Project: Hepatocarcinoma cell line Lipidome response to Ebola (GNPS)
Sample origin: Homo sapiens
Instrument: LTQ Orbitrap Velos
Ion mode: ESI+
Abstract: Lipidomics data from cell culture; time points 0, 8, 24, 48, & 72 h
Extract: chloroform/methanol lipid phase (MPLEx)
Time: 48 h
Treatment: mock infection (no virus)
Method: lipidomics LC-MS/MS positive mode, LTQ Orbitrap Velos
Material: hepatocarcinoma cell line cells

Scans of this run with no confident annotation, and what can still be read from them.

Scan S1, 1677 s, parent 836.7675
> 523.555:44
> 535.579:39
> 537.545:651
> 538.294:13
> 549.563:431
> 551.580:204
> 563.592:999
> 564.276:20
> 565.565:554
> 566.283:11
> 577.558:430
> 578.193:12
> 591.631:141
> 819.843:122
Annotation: Ion formula C52H102NO6+; adduct and structure open. A better scan would help confirm this.

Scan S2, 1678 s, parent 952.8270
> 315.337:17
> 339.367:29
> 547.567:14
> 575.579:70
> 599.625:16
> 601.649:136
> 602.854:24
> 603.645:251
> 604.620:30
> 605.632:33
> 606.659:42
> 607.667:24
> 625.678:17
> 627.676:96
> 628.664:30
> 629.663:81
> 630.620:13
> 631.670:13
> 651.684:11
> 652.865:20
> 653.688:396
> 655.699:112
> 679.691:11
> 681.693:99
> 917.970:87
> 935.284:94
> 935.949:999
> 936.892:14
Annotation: Tentative composition C61H110NO6+. A better scan would help confirm this. Much of the strong signal is not assigned to this ion.

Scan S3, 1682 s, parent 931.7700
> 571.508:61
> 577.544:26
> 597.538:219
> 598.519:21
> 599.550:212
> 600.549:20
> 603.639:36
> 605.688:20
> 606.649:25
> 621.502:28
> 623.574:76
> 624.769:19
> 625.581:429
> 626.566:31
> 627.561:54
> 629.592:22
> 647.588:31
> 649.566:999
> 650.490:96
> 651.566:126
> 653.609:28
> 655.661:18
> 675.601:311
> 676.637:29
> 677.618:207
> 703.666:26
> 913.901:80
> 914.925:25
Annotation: Tentative composition C59H104NaO6+. A better scan would help confirm this.

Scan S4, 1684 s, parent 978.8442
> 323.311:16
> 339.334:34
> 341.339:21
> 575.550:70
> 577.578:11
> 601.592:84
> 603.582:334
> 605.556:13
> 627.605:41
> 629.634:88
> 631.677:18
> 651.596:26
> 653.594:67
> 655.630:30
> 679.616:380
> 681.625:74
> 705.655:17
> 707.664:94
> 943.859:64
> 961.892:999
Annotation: Tentative composition C63H112NO6+. Much of the strong signal is not assigned to this ion.

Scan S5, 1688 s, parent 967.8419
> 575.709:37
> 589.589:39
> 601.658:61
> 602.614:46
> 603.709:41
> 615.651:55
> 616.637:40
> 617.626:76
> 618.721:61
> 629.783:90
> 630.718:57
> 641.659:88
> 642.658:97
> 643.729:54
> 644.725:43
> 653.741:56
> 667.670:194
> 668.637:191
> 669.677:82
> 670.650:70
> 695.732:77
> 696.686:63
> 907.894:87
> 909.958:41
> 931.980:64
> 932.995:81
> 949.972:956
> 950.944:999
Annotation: Tentative composition C61H111N2O6+. This ion alone may not settle the call. Much of the strong signal is not assigned to this ion.

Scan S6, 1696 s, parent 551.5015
> 123.110:114
> 125.133:37
> 137.130:100
> 139.157:30
> 151.174:57
> 165.126:50
> 179.195:15
> 221.216:121
> 237.282:14
> 239.274:999 (C17H35+)
> 257.291:13
> 265.271:11
> 295.285:27
> 297.333:25
> 313.373:23
> 314.305:17
> 495.325:37
Annotation: Tentative composition C35H67O4+. A better scan would help confirm this.

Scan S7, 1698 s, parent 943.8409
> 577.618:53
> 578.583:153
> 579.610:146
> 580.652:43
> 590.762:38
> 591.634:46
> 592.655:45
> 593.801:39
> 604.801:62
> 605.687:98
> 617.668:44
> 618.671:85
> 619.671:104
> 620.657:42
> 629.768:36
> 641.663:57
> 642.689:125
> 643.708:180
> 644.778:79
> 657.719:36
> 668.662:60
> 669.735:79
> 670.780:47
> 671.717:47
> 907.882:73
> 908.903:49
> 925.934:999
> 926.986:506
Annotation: Tentative composition C59H111N2O6+. This ion alone may not settle the call. Much of the strong signal is not assigned to this ion.

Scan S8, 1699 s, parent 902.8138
> 575.636:52
> 577.617:127
> 601.700:60
> 603.645:999 (C42H83O+)
> 604.268:28
> 605.622:72 (C41H81O2+)
> 629.676:117
> 631.667:70
> 867.943:23
> 885.928:210
Annotation: Tentative composition C57H108NO6+.

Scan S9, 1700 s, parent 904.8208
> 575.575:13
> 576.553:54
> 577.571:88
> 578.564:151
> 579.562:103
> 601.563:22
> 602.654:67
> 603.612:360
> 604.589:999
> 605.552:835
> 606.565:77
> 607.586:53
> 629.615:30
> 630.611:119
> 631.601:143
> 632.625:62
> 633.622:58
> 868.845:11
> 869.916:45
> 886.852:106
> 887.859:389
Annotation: Ion formula C57H108NO6+; adduct and structure open. What was isolated is the M+2 isotope of that ion.

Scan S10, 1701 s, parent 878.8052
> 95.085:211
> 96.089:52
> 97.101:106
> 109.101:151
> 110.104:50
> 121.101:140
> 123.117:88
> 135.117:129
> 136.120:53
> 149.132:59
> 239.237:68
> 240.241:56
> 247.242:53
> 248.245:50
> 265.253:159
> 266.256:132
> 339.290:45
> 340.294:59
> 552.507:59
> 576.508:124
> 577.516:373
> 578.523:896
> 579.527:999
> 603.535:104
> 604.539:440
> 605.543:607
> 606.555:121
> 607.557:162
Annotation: Tentative composition C55H106NO6+. What was isolated is the M+2 isotope of that ion.

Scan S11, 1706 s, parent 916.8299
> 549.566:12
> 563.647:13
> 564.602:18
> 575.535:37
> 576.626:27
> 589.578:120
> 590.585:122
> 591.583:124
> 592.570:123
> 601.531:32
> 602.665:41
> 603.595:477
> 604.582:495
> 617.588:891 (C41H77O3+)
> 618.568:999 (C36H76NO6+)
> 619.598:48
> 620.593:53
> 629.586:102 (C42H77O3+)
> 630.614:116
> 631.596:102
> 632.604:100
> 643.694:16
> 644.643:21
> 645.648:56
> 646.594:65
> 882.895:38
> 899.861:177
> 900.845:472
Annotation: Tentative composition C58H110NO6+. Class: Glycerolipids.

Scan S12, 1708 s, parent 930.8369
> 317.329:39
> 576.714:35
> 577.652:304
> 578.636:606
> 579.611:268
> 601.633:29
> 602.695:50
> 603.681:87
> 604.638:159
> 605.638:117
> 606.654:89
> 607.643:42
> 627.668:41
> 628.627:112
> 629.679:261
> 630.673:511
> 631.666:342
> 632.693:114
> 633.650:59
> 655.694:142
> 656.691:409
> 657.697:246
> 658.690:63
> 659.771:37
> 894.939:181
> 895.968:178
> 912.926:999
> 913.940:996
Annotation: Tentative composition C59H110NO6+. What was isolated is the M+2 isotope of that ion.

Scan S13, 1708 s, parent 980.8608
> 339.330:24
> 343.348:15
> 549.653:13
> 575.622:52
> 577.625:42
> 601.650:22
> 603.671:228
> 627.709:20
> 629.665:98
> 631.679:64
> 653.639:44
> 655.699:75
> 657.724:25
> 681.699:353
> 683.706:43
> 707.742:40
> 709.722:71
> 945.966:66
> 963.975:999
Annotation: Ion formula C63H114NO6+; adduct and structure open. A better scan would help confirm this. Much of the strong signal is not assigned to this ion.

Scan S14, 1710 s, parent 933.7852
> 95.085:15 (C7H11+)
> 109.101:12 (C8H13+)
> 121.101:8 (C9H13+)
> 265.253:13 (C18H33O+)
> 357.277:13 (C22H38NaO2+)
> 577.519:77 (C37H69O4+)
> 578.523:21
> 599.501:82
> 600.505:21
> 601.520:7 (C39H69O4+)
> 603.536:9 (C39H71O4+)
> 605.551:18 (C39H73O4+)
> 623.503:10
> 625.516:14 (C39H70NaO4+)
> 627.534:34
> 628.538:10
> 629.551:65 (C41H73O4+)
> 630.554:21
> 649.518:33 (C41H70NaO4+)
> 650.519:12
> 651.533:103
> 652.537:31
> 655.566:55 (C43H75O4+)
> 656.571:17
> 677.548:88 (C43H74NaO4+)
> 678.552:31
> 679.565:9
> 933.789:999 (precursor)
Annotation: Ion C59H106NaO6+, likely [M+Na]+ of C59H106O6; structure open.

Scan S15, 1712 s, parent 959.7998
> 95.085:20 (C7H11+)
> 109.101:15 (C8H13+)
> 121.101:14 (C9H13+)
> 265.253:17 (C18H33O+)
> 339.289:13 (C21H39O3+)
> 383.292:12 (C24H40NaO2+)
> 577.519:54 (C37H69O4+)
> 578.523:17
> 599.501:51
> 600.506:14
> 603.535:39 (C39H71O4+)
> 604.539:12
> 605.550:16 (C39H73O4+)
> 625.517:46
> 626.522:13
> 627.534:25
> 631.565:16
> 649.517:21
> 653.549:32
> 655.567:75 (C43H75O4+)
> 656.571:27
> 675.533:25 (C43H72NaO4+)
> 677.548:136
> 678.553:50
> 681.582:30 (C45H77O4+)
> 703.564:71 (C45H76NaO4+)
> 704.568:24
> 959.805:999 (precursor)
Annotation: Tentative composition C61H108NaO6+.

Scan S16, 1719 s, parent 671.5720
> 95.085:38
> 97.101:12
> 107.086:16
> 109.101:42 (C8H13+)
> 121.101:33
> 123.117:22
> 133.101:12
> 135.117:39
> 137.133:13
> 147.117:82 (C11H15+)
> 149.132:41 (C11H17+)
> 151.147:11
> 161.133:75 (C12H17+)
> 175.148:37
> 189.164:15
> 201.164:12
> 203.179:18
> 215.180:22
> 217.195:13
> 229.196:12
> 243.211:25
> 257.228:17
> 259.242:13
> 273.258:14
> 287.272:12
> 303.229:999 (C18H32NaO2+)
> 369.352:194 (C27H45+)
> 671.575:784 (precursor)
Annotation: A weak lead: CE 18:2, C45H76O2, [M+Na]+.

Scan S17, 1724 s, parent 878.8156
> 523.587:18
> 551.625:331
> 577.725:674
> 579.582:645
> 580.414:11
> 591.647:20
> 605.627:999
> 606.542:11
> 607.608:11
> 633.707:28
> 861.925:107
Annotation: Tentative composition C55H108NO6+. A better scan would help confirm this.

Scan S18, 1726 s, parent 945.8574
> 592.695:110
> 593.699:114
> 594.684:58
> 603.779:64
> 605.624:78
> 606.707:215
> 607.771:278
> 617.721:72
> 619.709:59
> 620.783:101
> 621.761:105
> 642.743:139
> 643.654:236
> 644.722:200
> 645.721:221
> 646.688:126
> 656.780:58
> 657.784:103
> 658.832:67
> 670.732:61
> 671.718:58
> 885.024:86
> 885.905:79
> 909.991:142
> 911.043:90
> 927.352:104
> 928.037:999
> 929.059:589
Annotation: Tentative composition C59H113N2O6+. This ion alone may not settle the call.

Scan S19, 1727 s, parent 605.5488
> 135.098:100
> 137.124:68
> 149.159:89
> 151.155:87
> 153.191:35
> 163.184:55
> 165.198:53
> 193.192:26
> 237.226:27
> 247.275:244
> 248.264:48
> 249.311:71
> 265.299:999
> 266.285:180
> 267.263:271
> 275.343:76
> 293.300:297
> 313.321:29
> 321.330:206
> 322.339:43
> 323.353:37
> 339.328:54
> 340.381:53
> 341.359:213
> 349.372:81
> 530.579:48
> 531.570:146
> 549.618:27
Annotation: Tentative composition C39H73O4+. A better scan would help confirm this.
